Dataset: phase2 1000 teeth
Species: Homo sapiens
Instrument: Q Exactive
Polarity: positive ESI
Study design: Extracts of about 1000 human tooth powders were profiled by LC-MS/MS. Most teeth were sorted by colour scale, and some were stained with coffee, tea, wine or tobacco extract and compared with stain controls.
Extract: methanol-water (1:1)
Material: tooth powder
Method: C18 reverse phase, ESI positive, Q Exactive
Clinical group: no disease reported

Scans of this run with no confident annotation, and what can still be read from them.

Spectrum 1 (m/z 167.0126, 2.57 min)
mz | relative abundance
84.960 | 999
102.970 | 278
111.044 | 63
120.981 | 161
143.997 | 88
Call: Likely inorganic or metal-containing ion. Confidence 0.80.

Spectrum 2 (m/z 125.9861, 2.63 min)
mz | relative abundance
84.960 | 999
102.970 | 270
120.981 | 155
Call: Probably not a sample metabolite as such: calcium adduct ion, CaC3H4NO2+. Confidence 0.65.

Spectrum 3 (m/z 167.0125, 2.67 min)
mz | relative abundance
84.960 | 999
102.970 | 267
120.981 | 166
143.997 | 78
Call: Likely inorganic or metal-containing ion. Confidence 0.80.

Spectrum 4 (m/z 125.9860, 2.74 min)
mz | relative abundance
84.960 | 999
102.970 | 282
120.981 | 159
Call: Probably not a sample metabolite as such: calcium adduct ion, CaC3H4NO2+. Confidence 0.65.

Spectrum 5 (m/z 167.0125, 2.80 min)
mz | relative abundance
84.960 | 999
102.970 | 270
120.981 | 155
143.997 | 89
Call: Likely inorganic or metal-containing ion. Confidence 0.80.

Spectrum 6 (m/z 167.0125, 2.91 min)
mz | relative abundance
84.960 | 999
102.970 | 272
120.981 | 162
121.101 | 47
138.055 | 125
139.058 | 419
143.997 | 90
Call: Probably not a sample metabolite as such: calcium adduct ion, CaC5H7N2O2+. Confidence 0.83.

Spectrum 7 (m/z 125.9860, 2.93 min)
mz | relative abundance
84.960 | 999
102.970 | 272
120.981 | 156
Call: Probably not a sample metabolite as such: calcium adduct ion, CaC3H4NO2+. Confidence 0.65.

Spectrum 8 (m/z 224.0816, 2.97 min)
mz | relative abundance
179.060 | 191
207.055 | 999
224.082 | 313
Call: Precursor loses NH3 to 207.055, CH3NO to 179.060. Likely phenazine-1-carboxamide, NC(=O)c1cccc2nc3ccccc3nc12 (C13H9N3O, [M+H]+). Class: Diazanaphthalenes. Confidence 0.86.
Ranked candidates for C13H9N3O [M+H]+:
- phenazine-1-carboxamide, NC(=O)c1cccc2nc3ccccc3nc12 0.86
- something else 0.14

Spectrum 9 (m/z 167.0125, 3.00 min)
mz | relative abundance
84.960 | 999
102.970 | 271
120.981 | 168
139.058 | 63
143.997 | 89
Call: Likely inorganic or metal-containing ion. Confidence 0.80.

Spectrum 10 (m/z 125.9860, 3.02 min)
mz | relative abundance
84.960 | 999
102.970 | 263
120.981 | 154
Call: Probably not a sample metabolite as such: calcium adduct ion, CaC3H4NO2+. Confidence 0.65.

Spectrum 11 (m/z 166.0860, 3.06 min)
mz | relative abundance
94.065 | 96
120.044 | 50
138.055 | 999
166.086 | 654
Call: Precursor loses C2H4 to 138.055. Tentatively benzocaine, CCOC(=O)c1ccc(N)cc1 (C9H11NO2, [M+H]+). Confidence 0.67.
Ranked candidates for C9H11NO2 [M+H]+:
- benzocaine, CCOC(=O)c1ccc(N)cc1 0.67
- Ethyl 3-aminobenzoate, CCOC(=O)c1cccc(N)c1 0.10
- something else 0.23

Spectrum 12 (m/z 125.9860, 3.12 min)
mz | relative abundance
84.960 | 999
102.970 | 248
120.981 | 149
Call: Probably not a sample metabolite as such: calcium adduct ion, CaC3H4NO2+. Confidence 0.65.

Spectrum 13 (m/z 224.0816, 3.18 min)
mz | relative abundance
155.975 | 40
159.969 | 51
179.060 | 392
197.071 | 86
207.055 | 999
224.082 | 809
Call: Precursor loses NH3 to 207.055, CH3NO to 179.060. Likely phenazine-1-carboxamide, NC(=O)c1cccc2nc3ccccc3nc12 (C13H9N3O, [M+H]+). Class: Diazanaphthalenes. Confidence 0.86.
Ranked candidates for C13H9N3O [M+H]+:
- phenazine-1-carboxamide, NC(=O)c1cccc2nc3ccccc3nc12 0.86
- something else 0.14

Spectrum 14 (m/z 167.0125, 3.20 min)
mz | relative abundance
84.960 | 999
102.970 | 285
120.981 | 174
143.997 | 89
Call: Likely inorganic or metal-containing ion. Confidence 0.80.

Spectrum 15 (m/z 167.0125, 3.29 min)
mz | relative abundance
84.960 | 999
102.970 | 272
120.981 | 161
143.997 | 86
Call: Likely inorganic or metal-containing ion. Confidence 0.80.

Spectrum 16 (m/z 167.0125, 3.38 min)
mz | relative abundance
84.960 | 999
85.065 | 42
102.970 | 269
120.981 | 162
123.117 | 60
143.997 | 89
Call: Likely inorganic or metal-containing ion. Confidence 0.80.

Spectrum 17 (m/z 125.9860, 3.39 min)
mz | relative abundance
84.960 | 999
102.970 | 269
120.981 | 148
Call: Probably not a sample metabolite as such: calcium adduct ion, CaC3H4NO2+. Confidence 0.65.

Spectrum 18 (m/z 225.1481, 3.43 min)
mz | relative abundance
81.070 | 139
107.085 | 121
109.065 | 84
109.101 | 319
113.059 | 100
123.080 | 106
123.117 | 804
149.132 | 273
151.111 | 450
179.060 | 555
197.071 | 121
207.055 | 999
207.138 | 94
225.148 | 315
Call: Fragments: 151.111 C10H15O+, 123.117 C9H15+, 109.101 C8H13+. Composition C13H21O3+; not identified further. Confidence 0.98.
Ranked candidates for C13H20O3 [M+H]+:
- CC(C)=CCCC(C)=CC(=O)OCC1CO1 (in silico) 0.06
- methyl (4E)-5,9-dimethyl-3-oxodeca-4,8-dienoate, COC(=O)CC(=O)C=C(C)CCC=C(C)C 0.04
- CC(=O)C(O)C(=O)C1=C(C)CCCC1(C)C 0.04
- something else 0.86

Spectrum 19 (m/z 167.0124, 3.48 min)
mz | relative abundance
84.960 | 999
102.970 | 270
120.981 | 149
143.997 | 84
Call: Likely inorganic or metal-containing ion. Confidence 0.80.

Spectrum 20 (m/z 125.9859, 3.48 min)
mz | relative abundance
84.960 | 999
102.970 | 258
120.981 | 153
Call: Probably not a sample metabolite as such: calcium adduct ion, CaC3H4NO2+. Confidence 0.65.

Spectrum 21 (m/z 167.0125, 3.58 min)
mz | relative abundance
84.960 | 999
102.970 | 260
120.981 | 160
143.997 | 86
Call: Likely inorganic or metal-containing ion. Confidence 0.80.

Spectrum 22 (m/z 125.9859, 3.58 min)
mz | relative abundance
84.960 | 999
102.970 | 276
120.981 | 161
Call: Probably not a sample metabolite as such: calcium adduct ion, CaC3H4NO2+. Confidence 0.65.

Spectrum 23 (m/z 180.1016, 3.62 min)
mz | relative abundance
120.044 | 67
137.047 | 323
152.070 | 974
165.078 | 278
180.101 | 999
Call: Precursor loses C2H4 to 152.070. Peaks explained: 152.070 C8H10NO2+, 120.044 C7H6NO+. Tentatively ethyl 4-(methylamino)benzoate, CCOC(=O)c1ccc(NC)cc1 (C10H13NO2, [M+H]+). Class: Benzene and substituted derivatives. Confidence 0.54.
Ranked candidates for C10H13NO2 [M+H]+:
- ethyl 4-(methylamino)benzoate, CCOC(=O)c1ccc(NC)cc1 0.54
- something else 0.46

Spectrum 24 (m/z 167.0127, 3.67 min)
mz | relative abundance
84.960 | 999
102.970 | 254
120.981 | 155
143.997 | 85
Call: Likely inorganic or metal-containing ion. Confidence 0.80.

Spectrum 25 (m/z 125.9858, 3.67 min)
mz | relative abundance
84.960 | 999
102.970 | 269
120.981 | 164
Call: Probably not a sample metabolite as such: calcium adduct ion, CaC3H4NO2+. Confidence 0.65.

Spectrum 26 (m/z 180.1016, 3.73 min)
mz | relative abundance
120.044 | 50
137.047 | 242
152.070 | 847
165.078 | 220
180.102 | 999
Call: Precursor loses C2H4 to 152.070. Tentatively ethyl 4-(methylamino)benzoate, CCOC(=O)c1ccc(NC)cc1 (C10H13NO2, [M+H]+). Class: Benzene and substituted derivatives. Confidence 0.54.
Ranked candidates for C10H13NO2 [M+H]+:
- ethyl 4-(methylamino)benzoate, CCOC(=O)c1ccc(NC)cc1 0.54
- something else 0.46

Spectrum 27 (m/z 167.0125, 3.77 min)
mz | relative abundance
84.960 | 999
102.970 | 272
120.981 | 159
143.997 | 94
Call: Likely inorganic or metal-containing ion. Confidence 0.80.

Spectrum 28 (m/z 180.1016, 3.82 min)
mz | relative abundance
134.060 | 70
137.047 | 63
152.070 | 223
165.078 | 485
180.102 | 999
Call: Precursor loses C2H4 to 152.070, C2H6O to 134.060. Fragments: 152.070 C8H10NO2+, 134.060 C8H8NO+. Tentatively ethyl 4-(methylamino)benzoate, CCOC(=O)c1ccc(NC)cc1 (C10H13NO2, [M+H]+). Class: Benzene and substituted derivatives. Confidence 0.62.
Ranked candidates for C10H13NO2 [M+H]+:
- ethyl 4-(methylamino)benzoate, CCOC(=O)c1ccc(NC)cc1 0.62
- methyl 4-(dimethylamino)benzoate, COC(=O)c1ccc(N(C)C)cc1 0.04
- something else 0.34

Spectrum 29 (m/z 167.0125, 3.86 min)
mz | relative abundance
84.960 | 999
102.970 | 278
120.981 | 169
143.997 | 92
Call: Likely inorganic or metal-containing ion. Confidence 0.80.
